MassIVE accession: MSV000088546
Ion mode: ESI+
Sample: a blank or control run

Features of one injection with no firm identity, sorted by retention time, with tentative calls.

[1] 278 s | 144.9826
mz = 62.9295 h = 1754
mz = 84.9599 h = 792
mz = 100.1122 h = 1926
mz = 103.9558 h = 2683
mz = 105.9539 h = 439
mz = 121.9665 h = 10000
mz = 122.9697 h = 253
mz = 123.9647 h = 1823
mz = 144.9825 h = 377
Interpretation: Reads as inorganic or metal-containing ion.

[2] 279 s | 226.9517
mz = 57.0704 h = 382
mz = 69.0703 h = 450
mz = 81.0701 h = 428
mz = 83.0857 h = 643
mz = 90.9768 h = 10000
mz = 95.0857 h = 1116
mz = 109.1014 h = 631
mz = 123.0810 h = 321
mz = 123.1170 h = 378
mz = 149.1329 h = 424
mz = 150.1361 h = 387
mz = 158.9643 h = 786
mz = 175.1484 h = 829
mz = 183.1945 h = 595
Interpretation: Reads as salt cluster ion (C3H3O6Na4+).

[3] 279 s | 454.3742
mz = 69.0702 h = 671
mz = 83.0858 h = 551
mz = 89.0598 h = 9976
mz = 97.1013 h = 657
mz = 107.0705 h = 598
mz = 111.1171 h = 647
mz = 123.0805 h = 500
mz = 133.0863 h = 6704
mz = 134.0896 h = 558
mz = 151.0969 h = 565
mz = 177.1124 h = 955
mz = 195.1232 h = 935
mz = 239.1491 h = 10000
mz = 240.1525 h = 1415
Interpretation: Tentatively CCCCCCCCCCCOCCOCCOCCOCCOCCOCCO or a related isomer (C23H48O7, [M+NH4]+).
Peak assignments: 239.1491 C10H23O6+ | 195.1232 C8H19O5+ | 177.1124 C8H17O4+ | 151.0969 C6H15O4+ | 133.0863 C6H13O3+ | 123.0805 C8H11O+ | 111.1171 C8H15+ | 107.0705 C4H11O3+ | 97.1013 C7H13+ | 89.0598 C4H9O2+ | 83.0858 C6H11+ | 69.0702 C5H9+

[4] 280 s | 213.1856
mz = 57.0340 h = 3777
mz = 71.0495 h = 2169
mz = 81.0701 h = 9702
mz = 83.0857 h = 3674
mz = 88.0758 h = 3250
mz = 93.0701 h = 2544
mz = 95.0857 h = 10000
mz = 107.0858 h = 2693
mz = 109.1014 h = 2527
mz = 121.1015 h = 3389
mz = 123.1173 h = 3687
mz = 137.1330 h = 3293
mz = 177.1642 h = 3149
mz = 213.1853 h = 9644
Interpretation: C13H25O2+; most likely C13H24O2 as [M+H]+. No structure assigned.
Peak assignments: 213.1853 C13H25O2+ precursor | 177.1642 C13H21+ (loss of 2 H2O) | 137.1330 C10H17+ (loss of C3H8O2) | 123.1173 C9H15+ (loss of C4H10O2) | 109.1014 C8H13+ | 107.0858 C8H11+ | 95.0857 C7H11+ | 93.0701 C7H9+ | 83.0857 C6H11+ | 81.0701 C6H9+ | 71.0495 C4H7O+ | 57.0340 C3H5O+

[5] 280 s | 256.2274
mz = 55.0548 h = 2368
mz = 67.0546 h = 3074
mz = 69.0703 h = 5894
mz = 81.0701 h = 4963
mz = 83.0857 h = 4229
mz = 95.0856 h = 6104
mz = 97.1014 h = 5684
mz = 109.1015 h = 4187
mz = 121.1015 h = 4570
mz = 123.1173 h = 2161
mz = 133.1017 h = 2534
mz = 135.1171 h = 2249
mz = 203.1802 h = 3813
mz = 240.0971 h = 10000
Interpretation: C15H30NO2+; most likely C15H26O2 as [M+NH4]+. No structure assigned.
Peak assignments: 203.1802 C15H23+ (loss of 2 H2O + NH3) | 135.1171 C10H15+ | 133.1017 C10H13+ | 123.1173 C9H15+ | 121.1015 C9H13+ | 109.1015 C8H13+ | 97.1014 C7H13+ | 95.0856 C7H11+ | 83.0857 C6H11+ | 81.0701 C6H9+ | 69.0703 C5H9+ | 67.0546 C5H7+ | 55.0548 C4H7+

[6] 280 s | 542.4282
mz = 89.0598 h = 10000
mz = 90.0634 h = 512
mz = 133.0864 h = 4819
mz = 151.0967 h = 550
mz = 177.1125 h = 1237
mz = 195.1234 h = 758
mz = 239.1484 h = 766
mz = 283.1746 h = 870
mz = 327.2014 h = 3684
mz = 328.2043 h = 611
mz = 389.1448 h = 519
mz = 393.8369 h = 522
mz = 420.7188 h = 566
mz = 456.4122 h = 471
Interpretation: C27H60NO9+; most likely C27H56O9 as [M+NH4]+. No structure assigned.
Possible structures for C27H56O9 [M+NH4]+ (probability): CCCCCCCCCCCOCCOCCOCCOCCOCCOCCOCCOCCO, p=0.13 | not listed, p=0.87
Peak assignments: 327.2014 C14H31O8+ | 195.1234 C8H19O5+ | 177.1125 C8H17O4+ | 151.0967 C6H15O4+ | 133.0864 C6H13O3+ | 89.0598 C4H9O2+

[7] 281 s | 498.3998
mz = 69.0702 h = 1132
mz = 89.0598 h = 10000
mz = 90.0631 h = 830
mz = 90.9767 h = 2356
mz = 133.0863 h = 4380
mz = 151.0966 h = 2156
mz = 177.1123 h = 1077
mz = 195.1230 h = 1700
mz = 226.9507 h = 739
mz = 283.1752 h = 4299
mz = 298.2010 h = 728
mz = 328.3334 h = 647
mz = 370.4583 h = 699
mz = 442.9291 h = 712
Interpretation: Tentative composition C25H56NO8+.
Possible structures for C25H52O8 [M+NH4]+ (probability): OCCCCCCCCCCCCCOCCOCCOCCOCCOCCOCCO (in silico), p=0.09 | CCCCCCCCCCCC(O)COCCOCCOCCOCCOCCOCCO (in silico), p=0.03 | not listed, p=0.88
Peak assignments: 283.1752 C12H27O7+ | 195.1230 C8H19O5+ | 177.1123 C8H17O4+ | 151.0966 C6H15O4+ | 133.0863 C6H13O3+ | 89.0598 C4H9O2+ | 69.0702 C5H9+

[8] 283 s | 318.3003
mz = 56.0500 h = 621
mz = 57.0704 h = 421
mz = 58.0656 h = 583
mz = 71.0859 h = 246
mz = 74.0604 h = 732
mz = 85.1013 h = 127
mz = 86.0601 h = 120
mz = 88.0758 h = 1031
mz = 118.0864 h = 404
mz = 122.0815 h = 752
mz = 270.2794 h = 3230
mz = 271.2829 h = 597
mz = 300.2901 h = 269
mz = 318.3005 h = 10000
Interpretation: Tentatively N,N-bis(2-hydroxyethyl)tetradecan-1-amine oxide, CCCCCCCCCCCCCC[N+]([O-])(CCO)CCO or a related isomer (C18H39NO3, [M+H]+). Class: Organonitrogen compounds.
Possible structures for C18H39NO3 [M+H]+ (probability): N,N-bis(2-hydroxyethyl)tetradecan-1-amine oxide, CCCCCCCCCCCCCC[N+]([O-])(CCO)CCO, p=0.69 | not listed, p=0.31
Peak assignments: 318.3005 C18H40NO3+ precursor | 300.2901 C18H38NO2+ (loss of H2O) | 270.2794 C17H36NO+ (loss of CH4O2) | 122.0815 C4H12NO3+ | 118.0864 C5H12NO2+ | 88.0758 C4H10NO+ | 74.0604 C3H8NO+ | 71.0859 C5H11+ | 58.0656 C3H8N+ | 57.0704 C4H9+ | 56.0500 C3H6N+

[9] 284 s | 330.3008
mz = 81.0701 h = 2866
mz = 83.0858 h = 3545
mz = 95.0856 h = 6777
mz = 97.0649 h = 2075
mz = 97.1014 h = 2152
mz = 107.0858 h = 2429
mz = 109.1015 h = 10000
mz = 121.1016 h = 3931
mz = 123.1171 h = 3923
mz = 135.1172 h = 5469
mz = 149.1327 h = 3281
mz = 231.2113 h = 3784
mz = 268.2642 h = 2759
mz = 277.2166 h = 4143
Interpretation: Candidate ion formulas, none certain: C19H40NO3+, score 0.73. If right, neutral C19H39NO3, [M+H]+. Under C19H40NO3+: assigned ions: 268.2642 C17H34NO+, 231.2113 C17H27+, 149.1327 C11H17+, 135.1172 C10H15+, 123.1171 C9H15+, 121.1016 C9H13+, 109.1015 C8H13+, 107.0858 C8H11+, 97.1014 C7H13+, 97.0649 C6H9O+, 95.0856 C7H11+, 83.0858 C6H11+, 81.0701 C6H9+. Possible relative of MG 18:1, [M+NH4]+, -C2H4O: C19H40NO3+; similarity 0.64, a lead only.

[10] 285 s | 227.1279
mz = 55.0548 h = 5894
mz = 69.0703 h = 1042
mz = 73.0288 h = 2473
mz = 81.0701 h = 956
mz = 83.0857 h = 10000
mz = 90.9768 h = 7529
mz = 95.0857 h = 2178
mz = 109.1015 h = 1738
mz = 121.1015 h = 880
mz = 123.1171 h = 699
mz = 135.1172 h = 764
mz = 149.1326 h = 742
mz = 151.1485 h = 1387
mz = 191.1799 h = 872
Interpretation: Tentatively 1,6-Bis(acryloyloxy)hexane, C=CC(=O)OCCCCCCOC(=O)C=C or a related isomer (C12H18O4, [M+H]+).
Possible structures for C12H18O4 [M+H]+ (probability): 1,6-Bis(acryloyloxy)hexane, C=CC(=O)OCCCCCCOC(=O)C=C, p=0.20 | (3-methyl-5-prop-2-enoyloxypentyl) prop-2-enoate, C=CC(=O)OCCC(C)CCOC(=O)C=C, p=0.04 | not listed, p=0.76
Peak assignments: 149.1326 C11H17+ (loss of CH2O4) | 135.1172 C10H15+ (loss of C2H4O4) | 123.1171 C9H15+ | 121.1015 C9H13+ | 109.1015 C8H13+ | 95.0857 C7H11+ | 83.0857 C6H11+ | 81.0701 C6H9+ | 73.0288 C3H5O2+ | 69.0703 C5H9+ | 55.0548 C4H7+

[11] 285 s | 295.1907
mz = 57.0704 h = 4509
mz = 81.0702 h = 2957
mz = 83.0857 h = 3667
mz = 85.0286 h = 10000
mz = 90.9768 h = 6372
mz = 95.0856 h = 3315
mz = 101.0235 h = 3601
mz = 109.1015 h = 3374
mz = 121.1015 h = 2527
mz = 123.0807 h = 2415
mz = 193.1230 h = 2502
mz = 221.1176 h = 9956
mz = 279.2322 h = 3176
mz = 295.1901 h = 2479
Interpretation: Tentative composition C17H27O4+.
Peak assignments: 295.1901 C17H27O4+ precursor | 221.1176 C13H17O3+ (loss of C4H10O) | 193.1230 C12H17O2+ | 123.0807 C8H11O+ | 121.1015 C9H13+ | 109.1015 C8H13+ | 101.0235 C4H5O3+ | 95.0856 C7H11+ | 85.0286 C4H5O2+ | 83.0857 C6H11+ | 81.0702 C6H9+ | 57.0704 C4H9+

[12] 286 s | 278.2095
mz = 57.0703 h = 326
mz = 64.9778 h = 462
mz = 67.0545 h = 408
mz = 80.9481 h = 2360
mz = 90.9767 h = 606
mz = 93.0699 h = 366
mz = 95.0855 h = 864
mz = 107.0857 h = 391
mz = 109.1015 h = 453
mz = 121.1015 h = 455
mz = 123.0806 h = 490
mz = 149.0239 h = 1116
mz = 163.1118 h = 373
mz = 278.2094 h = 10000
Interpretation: Composition C15H29NNaO2+; not identified further. Another ion of the same compound would help confirm this.

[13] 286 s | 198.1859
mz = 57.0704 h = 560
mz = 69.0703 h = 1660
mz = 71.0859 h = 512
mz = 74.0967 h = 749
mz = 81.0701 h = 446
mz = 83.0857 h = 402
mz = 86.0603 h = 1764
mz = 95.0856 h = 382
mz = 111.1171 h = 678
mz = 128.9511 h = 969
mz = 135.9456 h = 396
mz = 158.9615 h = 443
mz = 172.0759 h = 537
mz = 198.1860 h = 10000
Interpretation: C12H24NO+; most likely C12H23NO as [M+H]+. No structure assigned. A better scan would help confirm this.
Peak assignments: 198.1860 C12H24NO+ precursor | 111.1171 C8H15+ (loss of C4H9NO) | 95.0856 C7H11+ | 86.0603 C4H8NO+ | 83.0857 C6H11+ | 81.0701 C6H9+ | 74.0967 C4H12N+ | 71.0859 C5H11+ | 69.0703 C5H9+ | 57.0704 C4H9+

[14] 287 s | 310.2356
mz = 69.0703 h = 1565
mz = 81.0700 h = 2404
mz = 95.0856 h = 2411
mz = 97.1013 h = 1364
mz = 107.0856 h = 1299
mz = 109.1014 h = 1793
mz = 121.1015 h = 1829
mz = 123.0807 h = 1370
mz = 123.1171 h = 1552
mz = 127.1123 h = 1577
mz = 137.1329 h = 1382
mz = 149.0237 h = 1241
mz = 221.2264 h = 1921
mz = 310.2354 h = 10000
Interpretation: Likely Lauryl diethanolamide, CCCCCCCCCCCC(=O)N(CCO)CCO or a close isomer (C16H33NO3, [M+Na]+). Another ion of the same compound would help confirm this.
Peak assignments: 310.2354 C16H33NNaO3+ precursor | 221.2264 C16H29+ (loss of H4NNaO3) | 137.1329 C10H17+ | 127.1123 C8H15O+ | 123.1171 C9H15+ | 123.0807 C8H11O+ | 121.1015 C9H13+ | 109.1014 C8H13+ | 107.0856 C8H11+ | 97.1013 C7H13+ | 95.0856 C7H11+ | 81.0700 C6H9+ | 69.0703 C5H9+

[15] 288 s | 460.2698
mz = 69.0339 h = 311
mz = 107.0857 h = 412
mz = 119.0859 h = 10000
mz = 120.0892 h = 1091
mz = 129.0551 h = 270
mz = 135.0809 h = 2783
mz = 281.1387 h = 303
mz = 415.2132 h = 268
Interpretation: Tentative composition C26H38NO6+. A better scan would help confirm this.
Peak assignments: 135.0809 C9H11O+ | 119.0859 C9H11+ | 107.0857 C8H11+

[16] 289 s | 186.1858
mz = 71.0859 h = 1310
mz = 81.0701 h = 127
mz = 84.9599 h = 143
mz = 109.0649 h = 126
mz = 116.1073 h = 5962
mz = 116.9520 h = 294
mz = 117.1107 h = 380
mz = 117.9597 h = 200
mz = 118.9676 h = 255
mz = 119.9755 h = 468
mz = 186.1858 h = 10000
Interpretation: C11H24NO+; most likely C11H23NO as [M+H]+. No structure assigned. A better scan would help confirm this.
Peak assignments: 186.1858 C11H24NO+ precursor | 116.1073 C6H14NO+ (loss of C5H10) | 71.0859 C5H11+

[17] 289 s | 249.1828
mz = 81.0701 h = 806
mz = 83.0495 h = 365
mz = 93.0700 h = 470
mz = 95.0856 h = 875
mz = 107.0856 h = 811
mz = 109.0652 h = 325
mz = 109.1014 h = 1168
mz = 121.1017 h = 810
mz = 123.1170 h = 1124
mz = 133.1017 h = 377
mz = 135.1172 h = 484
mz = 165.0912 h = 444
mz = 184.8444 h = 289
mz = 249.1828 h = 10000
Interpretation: C14H26NaO2+; most likely C14H26O2 as [M+Na]+. No structure assigned. Another ion of the same compound would help confirm this.
Peak assignments: 249.1828 C14H26NaO2+ precursor | 135.1172 C10H15+ | 133.1017 C10H13+ | 123.1170 C9H15+ | 121.1017 C9H13+ | 109.1014 C8H13+ | 109.0652 C7H9O+ | 107.0856 C8H11+ | 95.0856 C7H11+ | 93.0700 C7H9+ | 83.0495 C5H7O+ | 81.0701 C6H9+

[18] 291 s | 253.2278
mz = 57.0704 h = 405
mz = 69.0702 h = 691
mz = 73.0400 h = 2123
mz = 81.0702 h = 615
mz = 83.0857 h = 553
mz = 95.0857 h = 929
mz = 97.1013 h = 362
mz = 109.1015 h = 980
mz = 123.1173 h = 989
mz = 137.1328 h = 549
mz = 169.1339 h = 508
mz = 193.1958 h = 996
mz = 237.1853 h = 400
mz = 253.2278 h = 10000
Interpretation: Tentative composition C15H29N2O+. A better scan would help confirm this.
Peak assignments: 253.2278 C15H29N2O+ precursor | 193.1958 C14H25+ (loss of CH4N2O) | 169.1339 C9H17N2O+ (loss of C6H12) | 137.1328 C10H17+ | 123.1173 C9H15+ | 109.1015 C8H13+ | 97.1013 C7H13+ | 95.0857 C7H11+ | 83.0857 C6H11+ | 81.0702 C6H9+ | 73.0400 C2H5N2O+ | 69.0702 C5H9+ | 57.0704 C4H9+

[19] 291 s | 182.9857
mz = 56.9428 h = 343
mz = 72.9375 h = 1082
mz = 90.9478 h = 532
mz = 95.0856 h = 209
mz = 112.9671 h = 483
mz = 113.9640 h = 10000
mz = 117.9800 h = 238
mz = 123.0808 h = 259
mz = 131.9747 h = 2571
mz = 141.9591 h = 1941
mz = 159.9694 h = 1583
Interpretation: Reads as inorganic or metal-containing ion.

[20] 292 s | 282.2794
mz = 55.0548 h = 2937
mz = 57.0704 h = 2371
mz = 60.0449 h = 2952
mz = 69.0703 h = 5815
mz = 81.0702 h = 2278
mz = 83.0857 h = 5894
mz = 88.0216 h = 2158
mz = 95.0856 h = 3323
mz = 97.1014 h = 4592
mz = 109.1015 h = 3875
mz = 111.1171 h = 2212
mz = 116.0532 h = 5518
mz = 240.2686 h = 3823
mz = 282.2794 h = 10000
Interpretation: C18H36NO+; most likely C18H35NO as [M+H]+. No structure assigned.
Possible structures for C18H35NO [M+H]+ (probability): N-[(E)-hexadec-2-enyl]acetamide, CCCCCCCCCCCCCC=CCNC(C)=O, p=0.18 | not listed, p=0.82
Peak assignments: 282.2794 C18H36NO+ precursor | 240.2686 C16H34N+ (loss of C2H2O) | 111.1171 C8H15+ | 109.1015 C8H13+ | 97.1014 C7H13+ | 95.0856 C7H11+ | 83.0857 C6H11+ | 81.0702 C6H9+ | 69.0703 C5H9+ | 60.0449 C2H6NO+ | 57.0704 C4H9+ | 55.0548 C4H7+

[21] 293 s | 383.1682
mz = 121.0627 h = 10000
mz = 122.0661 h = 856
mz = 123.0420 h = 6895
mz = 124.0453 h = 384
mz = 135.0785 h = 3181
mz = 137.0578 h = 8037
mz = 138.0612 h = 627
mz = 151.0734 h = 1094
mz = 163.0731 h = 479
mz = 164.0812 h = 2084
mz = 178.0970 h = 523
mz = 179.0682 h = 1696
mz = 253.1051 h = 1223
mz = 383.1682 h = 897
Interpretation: C17H28NaO8+; most likely C17H28O8 as [M+Na]+. No structure assigned. Another ion of the same compound would help confirm this.
Peak assignments: 383.1682 C17H28NaO8+ precursor | 253.1051 C11H18NaO5+ | 179.0682 C8H12NaO3+ | 163.0731 C8H12NaO2+ | 151.0734 C7H12NaO2+ | 137.0578 C6H10NaO2+ | 135.0785 C7H12NaO+ | 123.0420 C5H8NaO2+ | 121.0627 C6H10NaO+

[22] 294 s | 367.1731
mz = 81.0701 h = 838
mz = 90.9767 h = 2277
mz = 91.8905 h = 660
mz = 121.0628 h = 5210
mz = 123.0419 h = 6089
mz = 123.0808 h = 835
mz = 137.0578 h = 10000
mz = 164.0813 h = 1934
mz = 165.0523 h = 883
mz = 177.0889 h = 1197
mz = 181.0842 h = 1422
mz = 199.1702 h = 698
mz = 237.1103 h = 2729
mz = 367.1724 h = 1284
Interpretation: Tentative composition C17H28NaO7+.
Peak assignments: 367.1724 C17H28NaO7+ precursor | 237.1103 C11H18NaO4+ | 199.1702 C12H23O2+ | 181.0842 C8H14NaO3+ | 177.0889 C9H14NaO2+ | 165.0523 C7H10NaO3+ | 137.0578 C6H10NaO2+ | 123.0808 C8H11O+ | 123.0419 C5H8NaO2+ | 121.0628 C6H10NaO+ | 81.0701 C6H9+

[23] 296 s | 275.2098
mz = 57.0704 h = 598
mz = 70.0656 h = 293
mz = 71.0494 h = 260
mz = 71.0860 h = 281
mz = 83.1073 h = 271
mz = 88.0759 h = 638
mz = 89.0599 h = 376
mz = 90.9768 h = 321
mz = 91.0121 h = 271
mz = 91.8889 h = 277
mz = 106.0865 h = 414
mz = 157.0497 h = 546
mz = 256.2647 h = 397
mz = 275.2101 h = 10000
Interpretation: Tentative composition C15H28N2NaO+. Another ion of the same compound would help confirm this.

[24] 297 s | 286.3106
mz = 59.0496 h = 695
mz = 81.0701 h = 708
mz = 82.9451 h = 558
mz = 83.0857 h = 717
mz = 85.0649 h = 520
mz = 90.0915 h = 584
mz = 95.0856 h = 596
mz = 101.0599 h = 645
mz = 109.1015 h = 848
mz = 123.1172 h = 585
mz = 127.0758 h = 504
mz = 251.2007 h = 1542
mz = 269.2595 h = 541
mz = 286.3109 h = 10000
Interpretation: Tentative composition C18H40NO+. This spectrum alone may not be enough to confirm it.

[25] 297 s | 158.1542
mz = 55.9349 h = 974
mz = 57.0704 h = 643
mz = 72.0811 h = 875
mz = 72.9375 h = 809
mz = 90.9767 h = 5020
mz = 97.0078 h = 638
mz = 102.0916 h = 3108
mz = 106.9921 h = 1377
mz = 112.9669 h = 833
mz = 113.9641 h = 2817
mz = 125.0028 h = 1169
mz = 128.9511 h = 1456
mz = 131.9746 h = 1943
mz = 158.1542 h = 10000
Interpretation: C9H20NO+; most likely C9H19NO as [M+H]+. No structure assigned.

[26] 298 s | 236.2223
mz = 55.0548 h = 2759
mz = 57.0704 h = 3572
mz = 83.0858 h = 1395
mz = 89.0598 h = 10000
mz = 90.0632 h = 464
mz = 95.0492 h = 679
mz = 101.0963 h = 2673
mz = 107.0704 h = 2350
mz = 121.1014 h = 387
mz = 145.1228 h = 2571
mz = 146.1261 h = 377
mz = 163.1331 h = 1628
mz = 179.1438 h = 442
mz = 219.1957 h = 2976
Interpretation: [M+NH4]+ of C12H26O3, probably 1-[2-(2-butoxyethoxy)ethoxy]butane, CCCCOCCOCCOCCCC.
Possible structures for C12H26O3 [M+NH4]+ (probability): 1-[2-(2-butoxyethoxy)ethoxy]butane, CCCCOCCOCCOCCCC, p=0.75 | not listed, p=0.25
Peak assignments: 219.1957 C12H27O3+ (loss of NH3) | 163.1331 C8H19O3+ (piece *OCCOCCOCCCC) | 107.0704 C4H11O3+ | 101.0963 C6H13O+ (piece *CCOCCCC) | 83.0858 C6H11+ | 57.0704 C4H9+ (piece *CCCC) | 55.0548 C4H7+

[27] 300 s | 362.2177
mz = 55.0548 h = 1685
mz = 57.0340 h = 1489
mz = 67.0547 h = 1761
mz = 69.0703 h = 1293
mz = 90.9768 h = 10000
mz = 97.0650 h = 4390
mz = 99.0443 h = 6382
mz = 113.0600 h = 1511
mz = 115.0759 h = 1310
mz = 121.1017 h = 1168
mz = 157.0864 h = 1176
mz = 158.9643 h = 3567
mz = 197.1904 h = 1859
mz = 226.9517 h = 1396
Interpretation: C17H32NO7+; most likely C17H28O7 as [M+NH4]+. No structure assigned.
Peak assignments: 197.1904 C13H25O+ | 157.0864 C8H13O3+ | 121.1017 C9H13+ | 115.0759 C6H11O2+ | 113.0600 C6H9O2+ | 99.0443 C5H7O2+ | 97.0650 C6H9O+ | 69.0703 C5H9+ | 67.0547 C5H7+ | 57.0340 C3H5O+ | 55.0548 C4H7+

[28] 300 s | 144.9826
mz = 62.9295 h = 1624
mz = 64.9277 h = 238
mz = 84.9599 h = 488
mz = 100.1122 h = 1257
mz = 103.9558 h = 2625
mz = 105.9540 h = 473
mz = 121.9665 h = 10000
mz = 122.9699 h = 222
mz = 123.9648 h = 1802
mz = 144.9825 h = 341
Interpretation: Reads as inorganic or metal-containing ion.

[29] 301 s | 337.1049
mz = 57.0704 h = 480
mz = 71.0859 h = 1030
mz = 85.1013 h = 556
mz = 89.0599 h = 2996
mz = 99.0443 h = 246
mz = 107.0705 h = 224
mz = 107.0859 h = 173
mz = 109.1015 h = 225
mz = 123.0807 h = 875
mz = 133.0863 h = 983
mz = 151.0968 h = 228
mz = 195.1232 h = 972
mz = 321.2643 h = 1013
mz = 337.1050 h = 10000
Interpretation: Tentative composition C18H18NaO5+. Another ion of the same compound would help confirm this.
Peak assignments: 337.1050 C18H18NaO5+ precursor | 123.0807 C8H11O+ | 109.1015 C8H13+ | 107.0859 C8H11+ | 107.0705 C4H11O3+ | 99.0443 C5H7O2+ | 85.1013 C6H13+ | 71.0859 C5H11+ | 57.0704 C4H9+
